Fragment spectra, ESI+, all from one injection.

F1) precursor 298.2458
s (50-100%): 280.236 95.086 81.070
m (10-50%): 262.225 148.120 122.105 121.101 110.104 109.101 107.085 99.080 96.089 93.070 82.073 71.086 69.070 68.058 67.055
Ion formula C18H33O3+; adduct and structure open. The selected precursor is its M+1 isotope peak. Eluted at 5.7 min.

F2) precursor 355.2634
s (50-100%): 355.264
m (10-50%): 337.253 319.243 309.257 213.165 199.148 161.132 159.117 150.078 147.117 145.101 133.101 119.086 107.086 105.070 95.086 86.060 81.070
Neutral losses: H2O to 337.253, 2 H2O to 319.243, CH2O2 to 309.257. Fragments with one fitting formula: 161.132 C12H17+, 159.117 C12H15+, 147.117 C11H15+, 145.101 C11H13+, 133.101 C10H13+, 119.086 C9H11+, 107.086 C8H11+, 105.070 C8H9+, 95.086 C7H11+, 86.060 C4H8NO+, 81.070 C6H9+. No confident formula. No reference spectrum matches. Eluted at 5.3 min.

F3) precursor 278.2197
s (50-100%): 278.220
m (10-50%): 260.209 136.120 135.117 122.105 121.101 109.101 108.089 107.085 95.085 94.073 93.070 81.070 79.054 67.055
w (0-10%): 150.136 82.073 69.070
Ion formula C18H29O2+; adduct and structure open. The selected precursor is its M+1 isotope peak. Eluted at 5.6 min.

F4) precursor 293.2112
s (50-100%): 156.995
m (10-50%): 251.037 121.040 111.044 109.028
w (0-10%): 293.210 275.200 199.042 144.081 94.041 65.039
Ion formula C18H29O3+; adduct and structure open. A better scan would help confirm this. Much of the strong signal is not assigned to this ion. Eluted at 5.0 min.

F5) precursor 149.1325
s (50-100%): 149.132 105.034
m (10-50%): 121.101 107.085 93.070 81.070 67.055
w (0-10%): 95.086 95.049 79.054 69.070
Ion formula C11H17+; adduct and structure open. Eluted at 5.7 min.

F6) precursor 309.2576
s (50-100%): 309.257 [C23H33+ (precursor)]
m (10-50%): 215.179 [C16H23+ loss of C7H10] 201.164 [C15H21+] 149.132 [C11H17+] 147.117 [C11H15+] 145.101 [C11H13+] 95.085 [C7H11+] 81.070 [C6H9+]
w (0-10%): 291.195 227.180 [C17H23+ loss of C6H10] 213.164 [C16H21+ loss of C7H12] 199.148 [C15H19+] 161.132 [C12H17+] 159.116 [C12H15+] 109.101 [C8H13+] 107.085 [C8H11+] 105.070 [C8H9+] 93.070 [C7H9+]
Best ion formula, uncertain: C23H33+. A better scan would help confirm this. Eluted at 5.5 min.

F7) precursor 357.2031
s (50-100%): 261.185 [C17H25O2+ loss of C3H5NaO2] 247.169 [C16H23O2+] 221.154 [C14H21O2+] 215.179 [C16H23+] 175.148 [C13H19+] 161.132 [C12H17+] 149.133 [C11H17+] 147.117 [C11H15+] 135.117 [C10H15+] 133.101 [C10H13+] 121.101 109.101 [C8H13+] 107.086 [C8H11+] 95.086 [C7H11+] 81.070 [C6H9+]
m (10-50%): 275.201 [C18H27O2+ loss of C2H3NaO2] 119.086 [C9H11+] 93.070 [C7H9+]
Likely formula C20H30O4 ([M+Na]+, ion C20H30NaO4+). Eluted at 5.8 min.

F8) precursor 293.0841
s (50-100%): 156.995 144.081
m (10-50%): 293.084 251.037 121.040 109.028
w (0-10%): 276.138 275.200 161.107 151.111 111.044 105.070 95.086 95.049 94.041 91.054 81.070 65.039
Ion formula C15H17O4S+; adduct and structure open. Eluted at 5.0 min.

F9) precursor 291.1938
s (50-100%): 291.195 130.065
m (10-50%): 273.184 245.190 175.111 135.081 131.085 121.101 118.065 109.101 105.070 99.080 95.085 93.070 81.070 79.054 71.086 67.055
Neutral losses: H2O to 273.184. Fragments with one fitting formula: 135.081 C9H11O+, 131.085 C10H11+, 109.101 C8H13+, 105.070 C8H9+, 99.080 C6H11O+, 95.085 C7H11+, 93.070 C7H9+, 81.070 C6H9+, 79.054 C6H7+, 71.086 C5H11+, 67.055 C5H7+. No confident formula. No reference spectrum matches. Eluted at 5.1 min.

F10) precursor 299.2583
s (50-100%): 299.258 [C18H35O3+ (precursor)] 57.070 [C4H9+]
m (10-50%): 123.117 [C9H15+] 109.101 [C8H13+] 97.101 [C7H13+] 95.086 [C7H11+] 85.101 [C6H13+] 83.086 [C6H11+] 81.070 [C6H9+] 71.086 [C5H11+] 69.070 [C5H9+] 67.055 [C5H7+] 57.034 [C3H5O+] 55.055 [C4H7+]
w (0-10%): 253.194 243.232 [C15H31O2+ loss of C3H4O] 137.132 [C10H17+] 111.117 [C8H15+]
A weak lead: MG 15:0, C18H36O4, [M+H-H2O]+. Eluted at 5.8 min.

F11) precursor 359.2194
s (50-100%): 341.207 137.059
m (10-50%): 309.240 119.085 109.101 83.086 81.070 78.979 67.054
Fragments with one fitting formula: 119.085 C9H11+, 109.101 C8H13+, 83.086 C6H11+, 81.070 C6H9+, 67.054 C5H7+. No confident formula. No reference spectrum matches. Eluted at 5.7 min.

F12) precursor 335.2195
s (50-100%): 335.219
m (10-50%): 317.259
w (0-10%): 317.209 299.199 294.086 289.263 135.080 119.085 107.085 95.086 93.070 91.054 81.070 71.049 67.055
Likely formula C18H32O4 ([M+Na]+, ion C18H32NaO4+). Eluted at 5.0 min.

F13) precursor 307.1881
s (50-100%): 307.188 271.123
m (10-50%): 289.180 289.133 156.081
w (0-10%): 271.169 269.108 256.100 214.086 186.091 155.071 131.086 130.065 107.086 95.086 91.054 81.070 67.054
Ion formula C16H28NaO4+; adduct and structure open. This ion alone may not settle the call. Eluted at 5.0 min.

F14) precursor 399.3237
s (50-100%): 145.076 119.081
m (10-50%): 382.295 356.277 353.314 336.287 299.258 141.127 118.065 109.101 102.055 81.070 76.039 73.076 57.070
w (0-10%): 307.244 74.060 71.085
Fragments with one fitting formula: 145.076 C9H9N2+, 119.081 C4H11N2O2+, 118.065 C8H8N+, 109.101 C8H13+, 102.055 C4H8NO2+, 81.070 C6H9+, 76.039 C2H6NO2+, 74.060 C3H8NO+, 73.076 C3H9N2+, 71.085 C5H11+, 57.070 C4H9+. No confident formula. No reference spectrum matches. Eluted at 5.5 min.

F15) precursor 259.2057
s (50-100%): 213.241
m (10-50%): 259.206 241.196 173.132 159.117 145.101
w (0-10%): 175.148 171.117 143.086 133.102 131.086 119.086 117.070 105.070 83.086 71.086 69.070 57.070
Ion formula C18H27O+; adduct and structure open. Eluted at 5.3 min.

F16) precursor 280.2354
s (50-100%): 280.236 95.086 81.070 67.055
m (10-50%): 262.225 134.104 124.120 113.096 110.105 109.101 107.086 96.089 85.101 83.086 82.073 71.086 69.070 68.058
Ion formula C18H31O2+; adduct and structure open. Likely class: Fatty Acyls. The selected precursor is its M+1 isotope peak. Eluted at 5.6 min.

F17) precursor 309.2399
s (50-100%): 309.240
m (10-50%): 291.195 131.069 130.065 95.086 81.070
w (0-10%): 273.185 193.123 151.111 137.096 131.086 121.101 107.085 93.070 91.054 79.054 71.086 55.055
Fragments with one fitting formula: 107.085 C8H11+, 95.086 C7H11+, 93.070 C7H9+, 91.054 C7H7+, 81.070 C6H9+, 79.054 C6H7+, 71.086 C5H11+. Commonly read as 91.054 (benzyl or tropylium), though other structures fit. No confident formula. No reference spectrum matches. Eluted at 5.1 min.

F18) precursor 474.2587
s (50-100%): 431.217 [C19H37NaO7P+ loss of C2H5N]
m (10-50%): 474.258 [C21H42NNaO7P+ (precursor)] 413.206 [C19H35NaO6P+ loss of C2H7NO] 311.258 [C19H35O3+] 195.003 [C3H9NaO6P+] 120.966
w (0-10%): 351.250 [C19H36NaO4+] 333.242 176.992 [C3H7NaO5P+] 164.008 [C2H8NNaO4P+] 145.998 [C2H6NNaO3P+] 135.117 121.101 97.101 95.085 [C7H11+] 83.086 81.070 69.070
A weak lead: LPE 16:1, C21H42NO7P, [M+Na]+. Eluted at 5.8 min.

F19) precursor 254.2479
s (50-100%): 254.248 [C16H32NO+ (precursor)] 83.086 [C6H11+]
m (10-50%): 237.221 [C16H29O+ loss of NH3] 219.211 [C16H27+ loss of H2O + NH3] 149.132 135.117 [C10H15+] 121.101 114.091 [C6H12NO+] 111.117 [C8H15+] 109.101 [C8H13+] 100.076 [C5H10NO+] 97.101 [C7H13+] 97.065 [C6H9O+] 95.086 [C7H11+] 81.070 [C6H9+] 71.086 [C5H11+] 69.070 [C5H9+] 57.070 [C4H9+]
Likely formula C16H31NO ([M+H]+, ion C16H32NO+). Eluted at 5.6 min.

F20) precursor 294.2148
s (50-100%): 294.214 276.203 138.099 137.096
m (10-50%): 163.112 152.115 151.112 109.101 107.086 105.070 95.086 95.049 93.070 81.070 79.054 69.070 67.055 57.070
Ion formula C18H29O3+; adduct and structure open. The selected precursor is its M+1 isotope peak. Eluted at 5.4 min.

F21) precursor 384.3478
s (50-100%): 228.196 [C13H26NO2+] 130.123 [C7H16NO+]
m (10-50%): 384.347 [C23H46NO3+ (precursor)] 95.086 [C7H11+]
w (0-10%): 320.228 172.133 [C9H18NO2+] 154.123 [C9H16NO+] 129.102 113.096 97.101 84.081 71.049 [C4H7O+] 69.070 57.070
Best ion formula, uncertain: C23H46NO3+. Eluted at 5.7 min.

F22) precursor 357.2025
s (50-100%): 357.202 [C17H29N2O6+ (precursor)]
m (10-50%): 339.191 [C17H27N2O5+ loss of H2O] 311.264 149.133 [C11H17+] 146.104 145.101 [C11H13+] 135.117 [C10H15+] 121.101 109.101 [C8H13+] 95.086 [C7H11+] 81.070 [C6H9+]
w (0-10%): 339.262 215.179 [C16H23+] 163.148 [C12H19+] 161.133 [C12H17+] 147.116 [C11H15+] 119.086 [C9H11+] 107.085 [C8H11+]
Likely formula C17H28N2O6 ([M+H]+, ion C17H29N2O6+). A better scan would help confirm this. Eluted at 5.4 min.

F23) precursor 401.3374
s (50-100%): 383.327 [C22H43N2O3+ loss of H2O] 366.300 [C22H40NO3+ loss of H2O + NH3] 119.082 [C4H11N2O2+]
m (10-50%): 401.339 [C22H45N2O4+ (precursor)] 337.322 [C21H41N2O+ loss of CH2O2 + H2O] 320.294 [C21H38NO+ loss of CH7NO3] 102.055 [C4H8NO2+] 76.040 [C2H6NO2+] 73.076 [C3H9N2+] 56.050 [C3H6N+]
w (0-10%): 365.317 [C22H41N2O2+ loss of 2 H2O] 340.286 [C20H38NO3+ loss of C2H7NO] 322.275 [C20H36NO2+ loss of C2H9NO2] 265.253 [C18H33O+] 121.101 95.085 [C7H11+] 81.070 [C6H9+] 69.070 [C5H9+]
Likely formula C22H44N2O4 ([M+H]+, ion C22H45N2O4+). Eluted at 5.4 min.
Possible structures for C22H44N2O4 [M+H]+ (probability): CCCCCCC(O)CCCCCCCCCCC(=O)NC(CCN)C(=O)O (in silico): 0.10 | CCCCCCC(O)CCCCCCCCCCC(=O)N(CCN)CC(=O)O (in silico): 0.07 | other: 0.83

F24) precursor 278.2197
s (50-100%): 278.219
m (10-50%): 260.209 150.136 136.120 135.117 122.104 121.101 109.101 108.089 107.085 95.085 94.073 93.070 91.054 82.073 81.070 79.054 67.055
Ion formula C18H29O2+; adduct and structure open. The selected precursor is its M+1 isotope peak. Eluted at 5.2 min.

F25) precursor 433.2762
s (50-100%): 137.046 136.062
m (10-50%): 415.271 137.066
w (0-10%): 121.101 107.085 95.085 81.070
Fragments with one fitting formula: 137.046 C5H5N4O+, 136.062 C5H6N5+. Commonly read as 136.062 (protonated adenine), though other structures fit. No confident formula. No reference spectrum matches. Eluted at 5.3 min.

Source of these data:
Source given for the study: environmental samples
Mass spectrometer: Q Exactive
Sample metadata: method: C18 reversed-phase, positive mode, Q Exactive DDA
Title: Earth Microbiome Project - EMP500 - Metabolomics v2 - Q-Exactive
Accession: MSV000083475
